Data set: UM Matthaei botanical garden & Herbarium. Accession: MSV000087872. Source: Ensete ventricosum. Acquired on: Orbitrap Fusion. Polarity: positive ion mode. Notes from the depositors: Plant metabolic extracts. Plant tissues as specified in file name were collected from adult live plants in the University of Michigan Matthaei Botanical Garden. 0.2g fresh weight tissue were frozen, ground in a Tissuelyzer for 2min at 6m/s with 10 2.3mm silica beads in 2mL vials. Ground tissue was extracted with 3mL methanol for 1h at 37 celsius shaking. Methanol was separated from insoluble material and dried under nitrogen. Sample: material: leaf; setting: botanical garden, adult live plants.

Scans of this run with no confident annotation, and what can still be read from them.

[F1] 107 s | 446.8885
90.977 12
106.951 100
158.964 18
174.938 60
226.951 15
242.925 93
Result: Reads as inorganic or metal-containing ion.

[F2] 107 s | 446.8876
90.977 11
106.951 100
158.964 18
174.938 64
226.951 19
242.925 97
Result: Reads as inorganic or metal-containing ion.

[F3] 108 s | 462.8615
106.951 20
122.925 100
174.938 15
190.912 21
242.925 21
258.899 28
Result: Reads as inorganic or metal-containing ion.

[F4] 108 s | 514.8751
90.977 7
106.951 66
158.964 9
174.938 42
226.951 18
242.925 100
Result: Reads as inorganic or metal-containing ion.

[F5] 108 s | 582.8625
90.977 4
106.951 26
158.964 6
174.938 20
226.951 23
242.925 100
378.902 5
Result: Reads as inorganic or metal-containing ion.

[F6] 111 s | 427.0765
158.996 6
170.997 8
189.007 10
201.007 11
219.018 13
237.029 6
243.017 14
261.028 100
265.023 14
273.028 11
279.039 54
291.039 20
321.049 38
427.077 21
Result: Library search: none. Tentative formulas, best first: C16H21NaO10P+, score 0.13; C11H25O13P2+, score 0.10. Precursor loses C6H10O5 to 265.023.

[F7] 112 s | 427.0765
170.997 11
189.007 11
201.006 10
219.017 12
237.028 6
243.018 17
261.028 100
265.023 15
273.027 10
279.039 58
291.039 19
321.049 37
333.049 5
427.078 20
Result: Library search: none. Tentative formulas, best first: C20H15N2O9+, score 0.28. Precursor loses C6H10O5 to 265.023.

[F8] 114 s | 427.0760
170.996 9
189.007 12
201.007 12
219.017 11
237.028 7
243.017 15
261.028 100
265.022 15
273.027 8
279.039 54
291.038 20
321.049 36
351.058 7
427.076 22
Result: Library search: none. Tentative formulas, best first: C13H20N2O12P+, score 0.16. Precursor loses C6H10O5 to 265.022.

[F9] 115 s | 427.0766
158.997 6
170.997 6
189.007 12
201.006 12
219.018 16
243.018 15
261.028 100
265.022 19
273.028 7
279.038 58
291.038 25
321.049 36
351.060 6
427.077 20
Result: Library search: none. Tentative formulas, best first: C20H15N2O9+, score 0.31. Precursor loses C6H10O5 to 265.022.

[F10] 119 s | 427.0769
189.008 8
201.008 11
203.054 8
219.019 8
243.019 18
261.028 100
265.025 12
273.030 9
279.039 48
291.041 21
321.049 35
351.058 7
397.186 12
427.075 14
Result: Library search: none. Tentative formulas, best first: C20H15N2O9+, score 0.10. Precursor loses C6H10O5 to 265.025.

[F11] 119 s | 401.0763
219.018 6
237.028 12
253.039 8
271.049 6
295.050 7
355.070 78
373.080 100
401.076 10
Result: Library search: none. No formula scored well. Precursor loses CO to 373.080, CH2O2 to 355.070.

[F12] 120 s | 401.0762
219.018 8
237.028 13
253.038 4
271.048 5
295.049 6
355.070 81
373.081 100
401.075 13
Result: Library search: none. No formula scored well. Precursor loses CO to 373.081, CH2O2 to 355.070.

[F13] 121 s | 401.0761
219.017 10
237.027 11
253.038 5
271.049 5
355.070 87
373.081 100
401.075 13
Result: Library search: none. No formula scored well. Precursor loses CO to 373.081, CH2O2 to 355.070.

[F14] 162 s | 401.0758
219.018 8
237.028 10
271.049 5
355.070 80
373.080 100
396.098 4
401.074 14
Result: Reads as metal adduct ion. A better scan would help confirm this.

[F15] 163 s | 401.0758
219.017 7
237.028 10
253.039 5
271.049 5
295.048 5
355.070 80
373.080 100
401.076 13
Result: Reads as metal adduct ion. A better scan would help confirm this.

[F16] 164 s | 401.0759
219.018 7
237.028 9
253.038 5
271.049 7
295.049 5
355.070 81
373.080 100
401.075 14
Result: Reads as metal adduct ion. A better scan would help confirm this.

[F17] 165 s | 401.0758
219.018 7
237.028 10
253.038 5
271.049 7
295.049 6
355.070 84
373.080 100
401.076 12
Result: Reads as metal adduct ion. A better scan would help confirm this.

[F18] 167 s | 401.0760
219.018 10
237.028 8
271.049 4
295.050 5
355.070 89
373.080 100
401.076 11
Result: Reads as metal adduct ion. A better scan would help confirm this.

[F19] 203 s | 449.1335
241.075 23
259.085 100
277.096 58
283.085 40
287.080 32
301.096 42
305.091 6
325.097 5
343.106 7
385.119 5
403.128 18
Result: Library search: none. Tentative formulas, best first: C24H21N2O7+, score 0.20; C17H26N2O10P+, score 0.13. Precursor loses CH2O2 to 403.128, C6H10O5 to 287.080.

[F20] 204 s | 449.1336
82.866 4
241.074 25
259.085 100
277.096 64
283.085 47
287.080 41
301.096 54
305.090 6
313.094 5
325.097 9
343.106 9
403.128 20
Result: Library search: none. Tentative formulas, best first: C24H21N2O7+, score 0.23; C17H26N2O10P+, score 0.15. Precursor loses CH2O2 to 403.128, C6H10O5 to 287.080.

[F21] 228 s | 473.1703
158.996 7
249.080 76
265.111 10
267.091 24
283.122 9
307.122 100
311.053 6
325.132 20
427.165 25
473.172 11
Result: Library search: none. Tentative formulas, best first: C18H35O10P2+, score 0.23. Precursor loses CH2O2 to 427.165.

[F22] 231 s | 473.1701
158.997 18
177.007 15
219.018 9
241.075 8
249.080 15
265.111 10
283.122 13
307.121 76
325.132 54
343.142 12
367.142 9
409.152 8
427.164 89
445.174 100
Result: Reads as metal adduct ion.

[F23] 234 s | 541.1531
185.042 6 C6H10NaO5+
203.053 11 C6H12NaO6+
361.090 9 C16H18NaO8+
379.100 100 C16H20NaO9+
541.151 62 C22H30NaO14+ (precursor)
Result: [M+Na]+ of C22H30O14; a weak lead is COc1cc(C=CC(=O)OCC2OC(CO)(OC3OC(CO)C(O)C(O)C3O)C(O)C2O)ccc1O or something close to it. Likely class: Cinnamic acids and derivatives.
Structure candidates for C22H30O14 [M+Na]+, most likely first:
0.17 Arillatose B, COc1cc(C=CC(=O)OCC2OC(OC3(CO)OC(CO)C(O)C3O)C(O)C(O)C2O)ccc1O
0.06 COc1cc(C=CC(=O)OCC2OC(CO)(OC3OC(CO)C(O)C(O)C3O)C(O)C2O)ccc1O
0.05 Sibiricose A5, COc1cc(C=CC(=O)OC2C(O)C(CO)OC2(CO)OC2OC(CO)C(O)C(O)C2O)ccc1O
0.72 something else

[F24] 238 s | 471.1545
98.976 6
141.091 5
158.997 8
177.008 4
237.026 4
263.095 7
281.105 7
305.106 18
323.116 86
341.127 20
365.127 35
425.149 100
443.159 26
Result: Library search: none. Tentative formulas, best first: C18H31O12S+, score 0.37; C19H27N4O8S+, score 0.09. Precursor loses CO to 443.159, CH2O2 to 425.149.

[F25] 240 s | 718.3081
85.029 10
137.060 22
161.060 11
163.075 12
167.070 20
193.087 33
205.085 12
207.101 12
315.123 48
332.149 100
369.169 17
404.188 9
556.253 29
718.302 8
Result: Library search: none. Tentative formulas, best first: C36H48NO14+, score 0.16. Precursor loses C6H10O5 to 556.253. Low-mass fragments fit 85.029 C4H5O2+.

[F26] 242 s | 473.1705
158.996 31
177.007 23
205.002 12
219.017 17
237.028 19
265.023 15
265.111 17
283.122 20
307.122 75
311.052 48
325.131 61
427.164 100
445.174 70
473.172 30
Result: Reads as metal adduct ion.

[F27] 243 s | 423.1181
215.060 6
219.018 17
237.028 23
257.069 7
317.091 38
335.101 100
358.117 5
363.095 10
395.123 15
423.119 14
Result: Reads as metal adduct ion.

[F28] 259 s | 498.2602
75.884 5
97.028 5 C5H5O2+
151.039 18 C8H7O3+
151.111 5 C10H15O+
169.121 5
177.055 42 C10H9O3+
234.112 52 C13H16NO3+
248.128 5 C14H18NO3+
304.201 5 C17H26N3O2+
322.214 40 C17H28N3O3+
322.247 7
435.333 30
453.343 68
498.260 100 C27H36N3O6+ (precursor)
Result: Ion C27H36N3O6+, likely [M+H]+ of C27H35N3O6; structure open. A better scan would help confirm this.
Structure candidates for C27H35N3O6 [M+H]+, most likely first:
0.05 COc1cc(C=CC(=O)N(CCCN)CCCCNC(=O)C=Cc2ccc(O)cc2)cc(OC)c1O (in silico)
0.04 COc1cc(C=CC(=O)NCCCNCCCCNC(=O)C=Cc2ccc(O)cc2)cc(OC)c1O (in silico)
0.03 COc1cc(C=CC(=O)NCCCN(CCCCN)C(=O)C=Cc2ccc(O)cc2)cc(OC)c1O (in silico)
0.88 something else

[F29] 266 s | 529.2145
216.077 5 C11H10N3O2+
307.129 34 C15H19N2O5+
350.134 100 C16H20N3O6+
512.187 58 C22H30N3O11+
Result: Ion C22H33N4O11+, likely [M+NH4]+ of C22H29N3O11; structure open.
